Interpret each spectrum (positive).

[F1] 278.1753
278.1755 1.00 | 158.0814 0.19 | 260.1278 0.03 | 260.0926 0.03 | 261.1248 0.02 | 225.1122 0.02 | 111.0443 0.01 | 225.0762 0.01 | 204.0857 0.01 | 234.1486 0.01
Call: Ion formula probably C16H24NO3+. Estimated probability 0.77. tR 134 s.
Fragment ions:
- 278.1755: precursor
- 234.1486: C14H20NO2+ (C2H4O lost)
- 158.0814: C7H12NO3+
- 111.0443: C6H7O2+

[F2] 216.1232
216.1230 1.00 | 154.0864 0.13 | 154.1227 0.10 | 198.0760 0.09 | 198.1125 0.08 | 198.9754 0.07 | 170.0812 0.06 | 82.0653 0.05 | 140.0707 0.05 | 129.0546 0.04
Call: C10H18NO4+; most likely C10H17NO4 as [M+H]+. No structure assigned. Estimated probability 0.85. tR 136 s.
Fragment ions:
- 216.1230: precursor
- 198.1125: C10H16NO3+ (H2O lost)
- 170.0812: C8H12NO3+ (C2H6O lost)
- 154.1227: C9H16NO+ (CH2O3 lost)
- 154.0864: C8H12NO2+ (C2H6O2 lost)
- 140.0707: C7H10NO2+ (C3H8O2 lost)
- 129.0546: C6H9O3+ (C4H9NO lost)
- 82.0653: C5H8N+

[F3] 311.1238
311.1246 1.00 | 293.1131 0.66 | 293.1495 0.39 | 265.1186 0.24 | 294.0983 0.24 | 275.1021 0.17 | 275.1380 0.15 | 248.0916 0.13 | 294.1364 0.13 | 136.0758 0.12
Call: C14H19N2O6+; most likely C14H18N2O6 as [M+H]+. No structure assigned. Estimated probability 0.85. tR 131 s.
Fragment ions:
- 311.1246: precursor
- 294.0983: C14H16NO6+ (NH3 lost)
- 293.1131: C14H17N2O5+ (H2O lost)
- 275.1021: C14H15N2O4+ (2 H2O lost)
- 265.1186: C13H17N2O4+ (CH2O2 lost)
- 248.0916: C13H14NO4+ (CH5NO2 lost)
- 136.0758: C8H10NO+

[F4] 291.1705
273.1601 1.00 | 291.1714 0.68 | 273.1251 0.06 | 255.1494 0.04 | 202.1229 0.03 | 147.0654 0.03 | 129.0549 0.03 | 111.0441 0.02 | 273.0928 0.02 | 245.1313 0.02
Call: Tentatively Procaterol, CCC(NC(C)C)C(O)c1ccc(O)c2nc(O)ccc12 or a related isomer (C16H22N2O3, [M+H]+). Estimated probability 0.61. tR 123 s.
Fragment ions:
- 291.1714: precursor
- 273.1601: C16H21N2O2+ (H2O lost)
Possible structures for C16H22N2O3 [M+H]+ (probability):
- 0.38 Procaterol, CCC(NC(C)C)C(O)c1ccc(O)c2nc(O)ccc12
- 0.03 CC1CC23NC4CCN2C(=O)CCC32C(CC(=O)C42)C1O (in silico)
- 0.59 none of these

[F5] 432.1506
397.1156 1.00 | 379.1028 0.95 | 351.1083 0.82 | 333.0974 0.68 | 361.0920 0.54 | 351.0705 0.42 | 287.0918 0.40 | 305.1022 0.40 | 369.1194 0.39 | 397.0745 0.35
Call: C18H26NO11+; most likely C18H22O11 as [M+NH4]+. No structure assigned. Estimated probability 0.95. tR 127 s.
Fragment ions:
- 379.1028: C18H19O9+ (2 H2O + NH3 lost)
- 369.1194: C17H21O9+ (CH5NO2 lost)
- 361.0920: C18H17O8+ (H9NO3 lost)
- 351.1083: C17H19O8+ (CH7NO3 lost)
- 351.0705: C16H15O9+ (C2H11NO2 lost)
- 333.0974: C17H17O7+ (CH9NO4 lost)
- 305.1022: C16H17O6+
- 287.0918: C16H15O5+

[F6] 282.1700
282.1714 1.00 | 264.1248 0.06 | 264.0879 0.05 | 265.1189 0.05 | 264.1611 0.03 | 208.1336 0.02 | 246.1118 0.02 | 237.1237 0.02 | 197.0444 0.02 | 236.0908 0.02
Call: Ion formula probably C15H24NO4+. Estimated probability 0.85. tR 138 s.
Fragment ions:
- 282.1714: precursor
- 208.1336: C12H18NO2+ (C3H6O2 lost)

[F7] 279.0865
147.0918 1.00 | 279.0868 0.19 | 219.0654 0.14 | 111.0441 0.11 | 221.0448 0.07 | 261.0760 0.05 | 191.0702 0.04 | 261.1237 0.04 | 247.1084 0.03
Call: Ion formula probably C14H15O6+. Much of the strong signal is not assigned to this ion. tR 195 s.

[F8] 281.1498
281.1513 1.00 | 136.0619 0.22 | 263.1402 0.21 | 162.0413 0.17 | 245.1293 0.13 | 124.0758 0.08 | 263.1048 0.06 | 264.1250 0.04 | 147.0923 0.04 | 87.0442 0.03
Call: Ion formula probably C14H21N2O4+. Estimated probability 0.57. tR 152 s.
Fragment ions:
- 281.1513: precursor
- 263.1402: C14H19N2O3+ (H2O lost)
- 245.1293: C14H17N2O2+ (2 H2O lost)
- 147.0923: C9H11N2+
- 124.0758: C7H10NO+
- 87.0442: C4H7O2+

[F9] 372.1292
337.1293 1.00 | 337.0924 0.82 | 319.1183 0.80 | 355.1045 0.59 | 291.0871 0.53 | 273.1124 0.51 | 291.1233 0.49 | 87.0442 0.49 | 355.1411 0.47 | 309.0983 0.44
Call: The ion is C16H22NO9+. Estimated probability 1.00. tR 172 s.
Fragment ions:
- 337.0924: C16H17O8+ (H2O + NH3 lost)
- 309.0983: C15H17O7+ (CH5NO2 lost)
- 291.0871: C15H15O6+ (CH7NO3 lost)
- 87.0442: C4H7O2+

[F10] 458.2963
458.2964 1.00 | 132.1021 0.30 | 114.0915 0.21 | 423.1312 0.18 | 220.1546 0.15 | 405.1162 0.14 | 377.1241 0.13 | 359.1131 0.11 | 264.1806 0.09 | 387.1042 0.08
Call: Ion formula probably C20H44NO10+. This ion alone may not settle the call. tR 187 s.

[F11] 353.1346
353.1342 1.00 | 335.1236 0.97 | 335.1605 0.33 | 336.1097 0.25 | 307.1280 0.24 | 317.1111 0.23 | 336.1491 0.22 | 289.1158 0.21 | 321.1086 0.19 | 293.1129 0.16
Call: Ion formula probably C16H21N2O7+. A better scan would help confirm this. Estimated probability 0.87. tR 169 s.
Fragment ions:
- 353.1342: precursor
- 335.1236: C16H19N2O6+ (H2O lost)
- 321.1086: C15H17N2O6+ (CH4O lost)
- 307.1280: C15H19N2O5+ (CH2O2 lost)
- 293.1129: C14H17N2O5+ (C2H4O2 lost)
- 289.1158: C12H19NO7+•

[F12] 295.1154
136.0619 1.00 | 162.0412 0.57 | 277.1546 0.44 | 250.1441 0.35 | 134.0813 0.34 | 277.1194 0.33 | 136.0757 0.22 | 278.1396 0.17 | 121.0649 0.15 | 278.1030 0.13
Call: C11H15N6O4+; most likely C11H14N6O4 as [M+H]+. No structure assigned. A better scan would help confirm this. Estimated probability 0.81. tR 193 s.
Fragment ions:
- 162.0412: C6H4N5O+
- 136.0757: C8H10NO+
- 136.0619: C5H6N5+
- 134.0813: C5H12NO3+
Possible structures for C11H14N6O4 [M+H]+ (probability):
- 0.07 NC(=O)Nc1ncnc2c1ncn2C1CC(O)C(CO)O1
- 0.03 O=C(Nc1ncnc2nc[nH]c12)NC1COC(CO)C1O (in silico)
- 0.90 none of these

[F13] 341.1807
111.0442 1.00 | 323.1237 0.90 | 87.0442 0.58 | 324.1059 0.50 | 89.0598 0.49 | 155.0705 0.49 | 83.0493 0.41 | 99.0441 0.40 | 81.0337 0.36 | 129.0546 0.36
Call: Small ions: 129.0546 C6H9O3+, 111.0442 C6H7O2+, 99.0441 C5H7O2+, 89.0598 C4H9O2+, 87.0442 C4H7O2+, 83.0493 C5H7O+, 81.0337 C5H5O+. Often a marker: 89.0598 (polyethylene glycol unit); isomers are possible. No formula scored well. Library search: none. tR 115 s.

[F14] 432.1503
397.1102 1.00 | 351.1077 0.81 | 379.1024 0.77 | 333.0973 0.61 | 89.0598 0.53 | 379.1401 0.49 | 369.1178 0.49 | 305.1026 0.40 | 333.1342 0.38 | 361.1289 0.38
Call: C18H26NO11+; most likely C18H22O11 as [M+NH4]+. No structure assigned. Estimated probability 0.90. tR 175 s.
Fragment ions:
- 379.1024: C18H19O9+ (2 H2O + NH3 lost)
- 369.1178: C17H21O9+ (CH5NO2 lost)
- 351.1077: C17H19O8+ (CH7NO3 lost)
- 333.0973: C17H17O7+ (CH9NO4 lost)
- 305.1026: C16H17O6+
- 89.0598: C4H9O2+

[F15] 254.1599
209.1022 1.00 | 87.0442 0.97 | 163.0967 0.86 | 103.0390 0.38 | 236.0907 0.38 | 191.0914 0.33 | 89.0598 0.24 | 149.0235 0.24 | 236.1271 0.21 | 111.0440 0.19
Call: C10H24NO6+; most likely C10H20O6 as [M+NH4]+. No structure assigned. Estimated probability 0.76. tR 115 s.
Fragment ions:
- 209.1022: C8H17O6+ (C2H7N lost)
- 191.0914: C8H15O5+ (C2H9NO lost)
- 163.0967: C7H15O4+ (C3H9NO2 lost)
- 111.0440: C6H7O2+
- 103.0390: C4H7O3+
- 89.0598: C4H9O2+
- 87.0442: C4H7O2+

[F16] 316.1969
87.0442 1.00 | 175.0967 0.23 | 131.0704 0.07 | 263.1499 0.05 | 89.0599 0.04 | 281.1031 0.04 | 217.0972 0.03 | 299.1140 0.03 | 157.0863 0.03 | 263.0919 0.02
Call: Ion formula probably C12H30NO8+. Estimated probability 0.66. tR 153 s.
Fragment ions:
- 263.1499: C12H23O6+ (2 H2O + NH3 lost)
- 131.0704: C6H11O3+
- 89.0599: C4H9O2+
- 87.0442: C4H7O2+

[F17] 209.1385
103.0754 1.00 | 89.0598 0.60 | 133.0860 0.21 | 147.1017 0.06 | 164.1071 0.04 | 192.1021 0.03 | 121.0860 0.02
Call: Likely COCCOCCOCCOCCO (C9H20O5, [M+H]+). Class: Organooxygen compounds. Estimated probability 0.82. tR 172 s.
Fragment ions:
- 147.1017: C7H15O3+ (piece *CCOCCOCCOC)
- 133.0860: C6H13O3+ (C3H8O2 lost)
- 103.0754: C5H11O2+ (piece *CCOCCOC)
- 89.0598: C4H9O2+
Possible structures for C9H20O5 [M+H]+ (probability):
- 0.82 COCCOCCOCCOCCO
- 0.18 none of these

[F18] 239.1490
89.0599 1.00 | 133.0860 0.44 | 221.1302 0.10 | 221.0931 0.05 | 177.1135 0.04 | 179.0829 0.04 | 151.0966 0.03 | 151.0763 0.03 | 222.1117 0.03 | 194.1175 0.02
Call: C10H23O6+; most likely C10H22O6 as [M+H]+. No structure assigned. Class: Organooxygen compounds. A better scan would help confirm this. Estimated probability 0.93. tR 156 s.
Fragment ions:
- 133.0860: C6H13O3+
- 89.0599: C4H9O2+
Possible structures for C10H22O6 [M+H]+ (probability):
- 0.30 pentaethylene glycol, OCCOCCOCCOCCOCCO
- 0.70 none of these

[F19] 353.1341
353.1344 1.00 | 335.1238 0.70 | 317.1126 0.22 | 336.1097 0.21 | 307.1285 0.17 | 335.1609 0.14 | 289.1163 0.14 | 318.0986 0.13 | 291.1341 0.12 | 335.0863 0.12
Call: Ion formula probably C16H21N2O7+. Estimated probability 0.60. tR 116 s.
Fragment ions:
- 353.1344: precursor
- 335.1238: C16H19N2O6+ (H2O lost)
- 318.0986: C16H16NO6+ (H2O + NH3 lost)
- 317.1126: C16H17N2O5+ (2 H2O lost)
- 307.1285: C15H19N2O5+ (CH2O2 lost)
- 291.1341: C15H19N2O4+ (CH2O3 lost)
- 289.1163: C12H19NO7+•

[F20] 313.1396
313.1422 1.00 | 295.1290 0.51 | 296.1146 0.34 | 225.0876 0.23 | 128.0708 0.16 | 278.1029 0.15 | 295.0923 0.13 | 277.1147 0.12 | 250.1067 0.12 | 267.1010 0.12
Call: Precursor loses H2O to 295.1290, H2O + NH3 to 278.1029. Small ions: 128.0708 C6H10NO2+. No formula scored well. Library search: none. tR 122 s.

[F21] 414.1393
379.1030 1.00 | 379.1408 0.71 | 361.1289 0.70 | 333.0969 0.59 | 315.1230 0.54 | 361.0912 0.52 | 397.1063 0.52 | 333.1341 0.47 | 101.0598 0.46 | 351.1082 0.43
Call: C18H24NO10+; most likely C18H20O10 as [M+NH4]+. No structure assigned. Estimated probability 0.87. tR 185 s.
Fragment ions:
- 379.1030: C18H19O9+ (H2O + NH3 lost)
- 361.0912: C18H17O8+ (2 H2O + NH3 lost)
- 351.1082: C17H19O8+ (CH5NO2 lost)
- 333.0969: C17H17O7+ (CH7NO3 lost)
- 101.0598: C5H9O2+

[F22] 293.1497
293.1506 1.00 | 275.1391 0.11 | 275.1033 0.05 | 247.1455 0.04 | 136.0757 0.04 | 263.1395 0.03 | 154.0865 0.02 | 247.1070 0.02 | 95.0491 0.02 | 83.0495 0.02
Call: Ion formula probably C15H21N2O4+. Estimated probability 0.75. tR 147 s.
Fragment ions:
- 293.1506: precursor
- 275.1391: C15H19N2O3+ (H2O lost)
- 263.1395: C14H19N2O3+ (CH2O lost)
- 247.1070: C13H15N2O3+ (C2H6O lost)
- 154.0865: C8H12NO2+
- 136.0757: C8H10NO+
- 95.0491: C6H7O+
- 83.0495: C5H7O+

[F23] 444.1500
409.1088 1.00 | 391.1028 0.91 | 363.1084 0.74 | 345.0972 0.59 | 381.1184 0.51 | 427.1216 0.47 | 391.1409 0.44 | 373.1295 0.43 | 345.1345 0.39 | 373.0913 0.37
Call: C19H26NO11+; most likely C19H22O11 as [M+NH4]+. No structure assigned. Estimated probability 0.96. tR 168 s.
Fragment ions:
- 391.1028: C19H19O9+ (2 H2O + NH3 lost)
- 381.1184: C18H21O9+ (CH5NO2 lost)
- 373.0913: C19H17O8+ (H9NO3 lost)
- 363.1084: C18H19O8+ (CH7NO3 lost)
- 345.0972: C18H17O7+ (CH9NO4 lost)

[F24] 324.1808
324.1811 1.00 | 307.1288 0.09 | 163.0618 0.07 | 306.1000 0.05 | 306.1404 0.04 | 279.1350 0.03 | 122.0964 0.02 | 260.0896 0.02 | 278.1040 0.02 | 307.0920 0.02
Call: Ion formula probably C17H26NO5+. A better scan would help confirm this. tR 127 s.

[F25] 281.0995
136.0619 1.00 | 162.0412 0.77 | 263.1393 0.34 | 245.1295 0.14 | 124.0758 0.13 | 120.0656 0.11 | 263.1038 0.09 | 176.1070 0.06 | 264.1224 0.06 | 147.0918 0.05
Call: Ion formula probably C12H18NaO6+. This ion alone may not settle the call. Much of the strong signal is not assigned to this ion. tR 150 s.

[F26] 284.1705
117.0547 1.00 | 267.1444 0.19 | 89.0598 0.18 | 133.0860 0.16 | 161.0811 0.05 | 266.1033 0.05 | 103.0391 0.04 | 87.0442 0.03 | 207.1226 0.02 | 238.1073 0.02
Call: Tentatively COC(=O)COCCOCCOCCOCCO (C11H22O7, [M+NH4]+). Class: Carboxylic acids and derivatives. Estimated probability 0.69. tR 192 s.
Fragment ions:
- 267.1444: C11H23O7+ (NH3 lost)
- 133.0860: C6H13O3+
- 117.0547: C5H9O3+
- 103.0391: C4H7O3+
- 89.0598: C4H9O2+
Possible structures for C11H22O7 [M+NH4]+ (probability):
- 0.69 COC(=O)COCCOCCOCCOCCO
- 0.31 none of these

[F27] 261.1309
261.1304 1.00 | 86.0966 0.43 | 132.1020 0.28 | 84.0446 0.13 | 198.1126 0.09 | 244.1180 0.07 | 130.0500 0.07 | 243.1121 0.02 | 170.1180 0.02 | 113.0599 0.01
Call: Small ions: 132.1020 C6H14NO2+, 86.0966 C5H12N+, 84.0446 C4H6NO+. Often a marker: 86.0966 (leucine or isoleucine immonium), 84.0446 (glutamate or glutamine fragment); isomers are possible. No formula scored well. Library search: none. tR 149 s.

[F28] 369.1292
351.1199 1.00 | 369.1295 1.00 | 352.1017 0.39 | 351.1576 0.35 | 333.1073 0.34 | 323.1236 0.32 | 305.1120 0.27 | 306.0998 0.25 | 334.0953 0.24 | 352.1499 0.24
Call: The ion is C16H21N2O8+. A better scan would help confirm this. Estimated probability 0.92. tR 126 s.
Fragment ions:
- 369.1295: precursor
- 352.1017: C16H18NO8+ (NH3 lost)
- 351.1199: C16H19N2O7+ (H2O lost)
- 333.1073: C16H17N2O6+ (2 H2O lost)
- 323.1236: C15H19N2O6+ (CH2O2 lost)
- 305.1120: C12H19NO8+•

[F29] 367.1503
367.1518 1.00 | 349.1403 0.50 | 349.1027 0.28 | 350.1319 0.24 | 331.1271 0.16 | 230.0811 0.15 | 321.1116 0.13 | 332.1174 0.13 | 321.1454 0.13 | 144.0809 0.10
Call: Tentatively Tryptophan 2-C-mannoside, NC(Cc1c(C2OC(CO)C(O)C(O)C2O)[nH]c2ccccc12)C(=O)O (C17H22N2O7, [M+H]+). A better scan would help confirm this. Estimated probability 0.56. tR 137 s.
Fragment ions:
- 367.1518: precursor
- 349.1403: C17H21N2O6+ (H2O lost)
- 321.1454: C16H21N2O5+ (CH2O2 lost)
- 230.0811: C13H12NO3+
- 144.0809: C10H10N+
Possible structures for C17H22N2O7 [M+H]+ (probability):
- 0.56 Tryptophan 2-C-mannoside, NC(Cc1c(C2OC(CO)C(O)C(O)C2O)[nH]c2ccccc12)C(=O)O
- 0.09 O=C(O)C1Cc2c([nH]c3ccccc23)C(C(O)C(O)C(O)C(O)CO)N1
- 0.05 1-beta-D-Glucopyranosyl-L-tryptophan, NC(Cc1cn(C2OC(CO)C(O)C(O)C2O)c2ccccc12)C(=O)O
- 0.30 none of these

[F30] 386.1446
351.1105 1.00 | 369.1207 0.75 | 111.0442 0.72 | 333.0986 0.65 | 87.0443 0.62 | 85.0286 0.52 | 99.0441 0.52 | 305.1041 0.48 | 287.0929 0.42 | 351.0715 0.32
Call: The ion is C17H24NO9+. Estimated probability 1.00. tR 121 s.
Fragment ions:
- 111.0442: C6H7O2+
- 99.0441: C5H7O2+
- 87.0443: C4H7O2+
- 85.0286: C4H5O2+

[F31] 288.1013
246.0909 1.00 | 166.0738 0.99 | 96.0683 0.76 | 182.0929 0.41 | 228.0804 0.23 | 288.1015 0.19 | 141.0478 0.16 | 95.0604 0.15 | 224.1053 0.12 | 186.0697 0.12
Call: C11H18N3O4S+; most likely C11H17N3O4S as [M+H]+. No structure assigned. Class: Carboxylic acids and derivatives. Estimated probability 0.87. tR 118 s.
Fragment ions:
- 288.1015: precursor
- 246.0909: C9H16N3O3S+ (C2H2O lost)
- 228.0804: C9H14N3O2S+ (C2H4O2 lost)
- 186.0697: C7H12N3OS+
- 182.0929: C8H12N3O2+
- 166.0738: C8H10N2O2+•
- 141.0478: C6H9N2S+
- 95.0604: C5H7N2+

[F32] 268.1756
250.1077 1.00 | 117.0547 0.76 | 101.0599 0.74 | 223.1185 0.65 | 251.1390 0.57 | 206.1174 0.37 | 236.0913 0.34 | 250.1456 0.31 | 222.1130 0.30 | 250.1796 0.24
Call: Ion formula probably C11H26NO6+. A better scan would help confirm this. tR 177 s.

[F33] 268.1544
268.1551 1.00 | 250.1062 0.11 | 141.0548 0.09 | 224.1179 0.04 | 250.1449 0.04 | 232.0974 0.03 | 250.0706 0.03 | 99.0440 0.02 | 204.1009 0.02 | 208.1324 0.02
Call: C14H22NO4+; most likely C14H21NO4 as [M+H]+. No structure assigned. tR 116 s.

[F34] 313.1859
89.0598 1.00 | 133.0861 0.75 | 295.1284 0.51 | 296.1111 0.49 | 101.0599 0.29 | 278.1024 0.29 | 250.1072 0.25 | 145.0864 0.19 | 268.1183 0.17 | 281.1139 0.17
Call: Small ions: 133.0861 C6H13O3+, 101.0599 C5H9O2+, 89.0598 C4H9O2+. Often a marker: 133.0861 (polyethylene glycol unit), 89.0598 (polyethylene glycol unit); isomers are possible. No formula scored well. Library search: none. tR 165 s.

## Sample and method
Source given for the study: environmental samples
MS platform: Q Exactive
Study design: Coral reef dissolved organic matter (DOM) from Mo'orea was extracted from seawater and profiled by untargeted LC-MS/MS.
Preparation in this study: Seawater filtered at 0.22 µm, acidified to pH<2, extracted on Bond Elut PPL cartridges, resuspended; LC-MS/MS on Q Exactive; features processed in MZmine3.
Method: Q Exactive LC-MS/MS, PPL extract
Material: seawater DOM (PPL extract)
Setting: coral reef, Mo'orea
Data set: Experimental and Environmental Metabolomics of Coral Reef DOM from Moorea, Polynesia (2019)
